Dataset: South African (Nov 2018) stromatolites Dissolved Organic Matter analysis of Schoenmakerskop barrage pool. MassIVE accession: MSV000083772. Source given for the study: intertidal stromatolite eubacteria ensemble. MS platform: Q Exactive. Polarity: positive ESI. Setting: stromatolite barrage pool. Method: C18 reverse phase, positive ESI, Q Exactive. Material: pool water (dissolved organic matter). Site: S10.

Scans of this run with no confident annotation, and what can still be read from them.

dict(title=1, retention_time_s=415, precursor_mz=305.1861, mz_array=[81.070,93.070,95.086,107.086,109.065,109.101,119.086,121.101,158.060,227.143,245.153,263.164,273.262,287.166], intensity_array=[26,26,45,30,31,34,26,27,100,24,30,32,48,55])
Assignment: C17H25N2O3+; most likely C17H24N2O3 as [M+H]+. No structure assigned. This scan alone may not settle the call.

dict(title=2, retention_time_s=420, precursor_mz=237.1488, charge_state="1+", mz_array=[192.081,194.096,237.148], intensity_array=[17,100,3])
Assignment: Composition C14H21O3+; not identified further. This scan alone may not settle the call. Some main peaks are unassigned, so the spectrum may be mixed.

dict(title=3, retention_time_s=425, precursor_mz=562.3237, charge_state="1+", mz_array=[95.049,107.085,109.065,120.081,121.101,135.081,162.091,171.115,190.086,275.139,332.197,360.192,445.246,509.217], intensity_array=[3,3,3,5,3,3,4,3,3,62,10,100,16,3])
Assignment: Fragments: 360.192 C19H26N3O4+, 275.139 C15H19N2O3+. C28H44N5O7+; most likely C28H43N5O7 as [M+H]+. No structure assigned.
